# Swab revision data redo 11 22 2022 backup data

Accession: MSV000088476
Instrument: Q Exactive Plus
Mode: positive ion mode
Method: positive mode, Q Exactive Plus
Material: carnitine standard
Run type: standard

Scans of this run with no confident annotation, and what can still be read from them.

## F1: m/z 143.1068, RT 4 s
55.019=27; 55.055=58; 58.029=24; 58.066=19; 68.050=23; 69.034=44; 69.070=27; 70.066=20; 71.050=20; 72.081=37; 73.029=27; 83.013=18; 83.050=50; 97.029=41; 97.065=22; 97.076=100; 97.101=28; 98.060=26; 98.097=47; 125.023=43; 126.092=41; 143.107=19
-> Mass differences fit CH2O2 to 97.101, C2H6O to 97.065. Fragments with one fitting formula: 98.097 C6H12N+, 97.101 C7H13+, 97.076 C5H9N2+, 97.065 C6H9O+, 83.050 C5H7O+, 73.029 C3H5O2+, 72.081 C4H10N+, 71.050 C4H7O+, 70.066 C4H8N+, 69.070 C5H9+, 69.034 C4H5O+, 68.050 C4H6N+, 55.055 C4H7+, 55.019 C3H3O+. Formula: undetermined. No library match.

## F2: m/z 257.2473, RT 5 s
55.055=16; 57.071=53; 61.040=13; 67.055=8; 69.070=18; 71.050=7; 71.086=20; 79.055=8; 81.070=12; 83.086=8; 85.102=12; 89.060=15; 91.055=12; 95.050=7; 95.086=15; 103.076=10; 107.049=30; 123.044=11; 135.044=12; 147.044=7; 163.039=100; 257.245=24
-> C16H33O2+; most likely C16H32O2 as [M+H]+. No structure assigned.

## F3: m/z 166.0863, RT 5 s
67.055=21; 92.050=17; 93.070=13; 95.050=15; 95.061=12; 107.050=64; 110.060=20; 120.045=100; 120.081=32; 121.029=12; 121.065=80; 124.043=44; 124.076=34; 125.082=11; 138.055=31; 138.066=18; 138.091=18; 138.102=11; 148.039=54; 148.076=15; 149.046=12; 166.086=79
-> C9H12NO2+; most likely C9H11NO2 as [M+H]+. No structure assigned.
Peaks:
- 67.055 C5H7+ (C4H5NO2 lost)
- 92.050 C6H6N+ (C3H6O2 lost)
- 93.070 C7H9+ (C2H3NO2 lost)
- 95.050 C6H7O+ (C3H5NO lost)
- 107.050 C7H7O+ (C2H5NO lost)
- 110.060 C6H8NO+ (C3H4O lost)
- 120.045 C7H6NO+ (C2H6O lost)
- 120.081 C8H10N+ (CH2O2 lost)
- 121.029 C7H5O2+ (C2H7N lost)
- 121.065 C8H9O+ (CH3NO lost)
- 124.076 C7H10NO+ (C2H2O lost)
- 138.055 C7H8NO2+ (C2H4 lost)
- 138.091 C8H12NO+ (CO lost)
- 148.076 C9H10NO+ (H2O lost)
- 166.086 C9H12NO2+ precursor

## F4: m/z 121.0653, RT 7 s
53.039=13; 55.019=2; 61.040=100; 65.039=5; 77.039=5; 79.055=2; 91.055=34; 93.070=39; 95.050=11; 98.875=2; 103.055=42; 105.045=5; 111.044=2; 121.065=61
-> Ion formula C8H9O+; adduct and structure open.
Peaks:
- 53.039 C4H5+ (C4H4O lost)
- 65.039 C5H5+ (C3H4O lost)
- 77.039 C6H5+ (C2H4O lost)
- 91.055 C7H7+ (CH2O lost)
- 93.070 C7H9+ (CO lost)
- 95.050 C6H7O+ (C2H2 lost)
- 103.055 C8H7+ (H2O lost)
- 121.065 C8H9O+ precursor

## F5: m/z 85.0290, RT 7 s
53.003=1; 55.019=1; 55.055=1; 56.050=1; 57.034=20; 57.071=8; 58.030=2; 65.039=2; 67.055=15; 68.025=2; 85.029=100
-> C4H5O2+; most likely C4H4O2 as [M+H]+. No structure assigned.

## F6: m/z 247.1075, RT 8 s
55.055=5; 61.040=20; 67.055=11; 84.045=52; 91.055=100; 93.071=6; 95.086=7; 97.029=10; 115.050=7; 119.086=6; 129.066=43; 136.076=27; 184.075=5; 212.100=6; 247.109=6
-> [M+H]+ of C13H14N2O3; best candidate, uncertain: Antineoplaston A10, O=C1CCC(NC(=O)Cc2ccccc2)C(=O)N1.
Peaks:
- 55.055 C4H7+
- 67.055 C5H7+
- 84.045 C4H6NO+
- 91.055 C7H7+
- 93.071 C7H9+
- 95.086 C7H11+
- 97.029 C5H5O2+
- 115.050 C4H7N2O2+
- 119.086 C9H11+
- 129.066 C5H9N2O2+
- 136.076 C8H10NO+
- 184.075 C12H10NO+ (CH5NO2 lost)
- 247.109 C13H15N2O3+ precursor
Ranked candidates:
- 0.66 Antineoplaston A10, O=C1CCC(NC(=O)Cc2ccccc2)C(=O)N1 as [M+H]+
- 0.11 Phenylacetylglutamine, NC(=O)CCC(NC(=O)Cc1ccccc1)C(=O)O as [M+H-H2O]+
- 0.04 O=C1CCC(NC(=O)C2=CC=CCC=C2)C(=O)N1 as [M+H]+
- 0.19 something else

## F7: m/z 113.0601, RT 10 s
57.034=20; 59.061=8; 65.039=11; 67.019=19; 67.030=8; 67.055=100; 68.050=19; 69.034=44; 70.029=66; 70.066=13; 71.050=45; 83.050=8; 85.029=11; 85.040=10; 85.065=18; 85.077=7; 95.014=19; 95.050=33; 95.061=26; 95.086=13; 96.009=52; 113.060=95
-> Mass differences fit H2O to 95.050, C2H2O to 71.050, CH2O2 to 67.055, C2H6O to 67.019. Fragments with one fitting formula: 95.050 C6H7O+, 85.065 C5H9O+, 85.040 C3H5N2O+, 85.029 C4H5O2+, 83.050 C5H7O+, 71.050 C4H7O+, 70.029 C3H4NO+, 69.034 C4H5O+, 68.050 C4H6N+, 67.055 C5H7+, 67.030 C3H3N2+, 67.019 C4H3O+, 65.039 C5H5+, 59.061 C2H7N2+, 57.034 C3H5O+. Formula: undetermined. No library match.

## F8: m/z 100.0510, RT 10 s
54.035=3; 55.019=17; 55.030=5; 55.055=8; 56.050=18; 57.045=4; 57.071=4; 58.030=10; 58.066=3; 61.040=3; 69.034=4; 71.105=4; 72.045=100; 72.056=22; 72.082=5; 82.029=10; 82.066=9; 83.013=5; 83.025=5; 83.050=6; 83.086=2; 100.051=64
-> Ion formula probably C3H6N3O+.

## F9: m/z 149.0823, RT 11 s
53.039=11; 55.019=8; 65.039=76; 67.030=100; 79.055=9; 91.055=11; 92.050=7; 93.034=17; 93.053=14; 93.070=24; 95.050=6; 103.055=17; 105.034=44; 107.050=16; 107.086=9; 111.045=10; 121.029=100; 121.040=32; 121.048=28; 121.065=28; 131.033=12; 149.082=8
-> Ion formula C7H9N4+; adduct and structure open.

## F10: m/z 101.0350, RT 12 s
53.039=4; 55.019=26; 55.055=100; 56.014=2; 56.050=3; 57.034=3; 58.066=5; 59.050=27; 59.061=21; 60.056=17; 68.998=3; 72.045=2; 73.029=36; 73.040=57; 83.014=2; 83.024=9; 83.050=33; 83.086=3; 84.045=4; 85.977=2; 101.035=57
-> Mass differences fit CO to 73.040. Fragments with one fitting formula: 83.024 C3H3N2O+, 73.040 C2H5N2O+, 73.029 C3H5O2+, 55.019 C3H3O+. Formula: undetermined. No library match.

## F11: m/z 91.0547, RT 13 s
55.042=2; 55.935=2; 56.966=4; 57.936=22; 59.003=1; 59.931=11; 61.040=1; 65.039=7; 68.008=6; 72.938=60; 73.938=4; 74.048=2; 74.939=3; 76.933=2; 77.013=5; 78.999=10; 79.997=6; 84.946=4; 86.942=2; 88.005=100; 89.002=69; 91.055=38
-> Ion formula probably C7H7+. May be an in-source fragment. Much of the strong signal is not assigned to this ion.

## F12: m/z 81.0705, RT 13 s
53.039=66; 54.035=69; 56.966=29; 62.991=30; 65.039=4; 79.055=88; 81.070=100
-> Ion formula C6H9+; adduct and structure open.

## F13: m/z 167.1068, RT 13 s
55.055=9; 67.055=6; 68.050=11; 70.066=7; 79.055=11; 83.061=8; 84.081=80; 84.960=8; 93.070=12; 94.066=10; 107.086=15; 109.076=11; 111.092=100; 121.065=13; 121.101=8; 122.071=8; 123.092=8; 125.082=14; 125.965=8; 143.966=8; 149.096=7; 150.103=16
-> Mass differences fit C2H6O to 121.065, C2H4O2 to 107.086. Fragments with one fitting formula: 123.092 C7H11N2+, 121.101 C9H13+, 111.092 C6H11N2+, 109.076 C6H9N2+, 107.086 C8H11+, 94.066 C6H8N+, 93.070 C7H9+, 79.055 C6H7+, 67.055 C5H7+, 55.055 C4H7+. Formula: undetermined. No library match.

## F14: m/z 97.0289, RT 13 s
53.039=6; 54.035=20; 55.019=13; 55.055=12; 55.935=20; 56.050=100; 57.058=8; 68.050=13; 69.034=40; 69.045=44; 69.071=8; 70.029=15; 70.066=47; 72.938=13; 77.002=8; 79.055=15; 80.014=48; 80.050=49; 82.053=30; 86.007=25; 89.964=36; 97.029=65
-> Mass differences fit CO to 69.034, C2H2O to 55.019. Fragments with one fitting formula: 69.034 C4H5O+, 55.019 C3H3O+, 53.039 C4H5+. Formula: undetermined. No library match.

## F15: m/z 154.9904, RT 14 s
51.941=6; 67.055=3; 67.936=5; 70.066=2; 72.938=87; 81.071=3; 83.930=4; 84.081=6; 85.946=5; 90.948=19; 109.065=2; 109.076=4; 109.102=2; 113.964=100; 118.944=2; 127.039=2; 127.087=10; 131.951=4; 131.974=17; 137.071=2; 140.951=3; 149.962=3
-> Likely inorganic or metal-containing ion.

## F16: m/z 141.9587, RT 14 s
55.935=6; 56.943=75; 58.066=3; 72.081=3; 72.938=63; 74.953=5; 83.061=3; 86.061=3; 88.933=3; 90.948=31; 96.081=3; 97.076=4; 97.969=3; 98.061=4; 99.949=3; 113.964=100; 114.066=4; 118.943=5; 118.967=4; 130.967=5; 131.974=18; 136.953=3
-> Likely inorganic or metal-containing ion.

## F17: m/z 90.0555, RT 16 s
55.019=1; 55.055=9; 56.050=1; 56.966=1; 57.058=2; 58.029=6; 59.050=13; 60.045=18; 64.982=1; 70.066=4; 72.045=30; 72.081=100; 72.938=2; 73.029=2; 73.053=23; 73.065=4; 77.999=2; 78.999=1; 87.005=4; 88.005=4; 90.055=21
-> Ion formula probably C3H8NO2+.

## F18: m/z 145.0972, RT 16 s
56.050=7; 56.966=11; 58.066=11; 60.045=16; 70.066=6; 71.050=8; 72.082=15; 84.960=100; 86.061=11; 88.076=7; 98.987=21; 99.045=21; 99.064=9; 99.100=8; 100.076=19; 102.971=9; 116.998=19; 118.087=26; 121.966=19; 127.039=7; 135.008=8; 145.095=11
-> Ion formula probably C6H13N2O2+. Much of the strong signal is not assigned to this ion.

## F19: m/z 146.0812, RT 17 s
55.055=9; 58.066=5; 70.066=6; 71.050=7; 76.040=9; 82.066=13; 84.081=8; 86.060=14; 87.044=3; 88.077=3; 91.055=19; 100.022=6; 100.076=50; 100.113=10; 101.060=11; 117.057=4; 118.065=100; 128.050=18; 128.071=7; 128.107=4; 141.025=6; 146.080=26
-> C6H12NO3+; most likely C6H11NO3 as [M+H]+. No structure assigned.

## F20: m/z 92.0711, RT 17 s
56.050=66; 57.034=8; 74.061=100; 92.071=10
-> [M+H]+ of C3H9NO2; best candidate, uncertain: Serinol, NC(CO)CO. Likely class: Organooxygen compounds.
Peaks:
- 56.050 C3H6N+ (2 H2O lost)
- 57.034 C3H5O+ (H2O + NH3 lost)
- 74.061 C3H8NO+ (H2O lost)
- 92.071 C3H10NO2+ precursor
Ranked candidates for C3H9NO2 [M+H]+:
- 0.63 Serinol, NC(CO)CO
- 0.21 3-aminopropane-1,2-diol, NCC(O)CO
- 0.16 something else

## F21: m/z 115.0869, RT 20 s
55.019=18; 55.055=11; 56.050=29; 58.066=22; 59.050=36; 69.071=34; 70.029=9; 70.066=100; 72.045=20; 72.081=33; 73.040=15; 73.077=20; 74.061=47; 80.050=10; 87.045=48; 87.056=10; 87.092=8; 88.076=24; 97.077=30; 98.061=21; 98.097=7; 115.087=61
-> Mass differences fit H2O to 97.077, HCN to 88.076, HNCO to 72.081, CH3NO to 70.066. Fragments with one fitting formula: 98.061 C5H8NO+, 97.077 C5H9N2+, 88.076 C4H10NO+, 87.092 C4H11N2+, 87.056 C3H7N2O+, 74.061 C3H8NO+, 73.077 C3H9N2+, 73.040 C2H5N2O+, 72.081 C4H10N+, 72.045 C3H6NO+, 70.066 C4H8N+, 70.029 C3H4NO+, 69.071 C5H9+, 59.050 C3H7O+, 58.066 C3H8N+, 56.050 C3H6N+, 55.055 C4H7+, 55.019 C3H3O+. Formula: undetermined. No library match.

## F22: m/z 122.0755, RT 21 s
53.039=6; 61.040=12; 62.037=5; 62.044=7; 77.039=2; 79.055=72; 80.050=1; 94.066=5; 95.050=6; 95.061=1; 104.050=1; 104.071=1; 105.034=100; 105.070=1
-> Formula: undetermined. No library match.
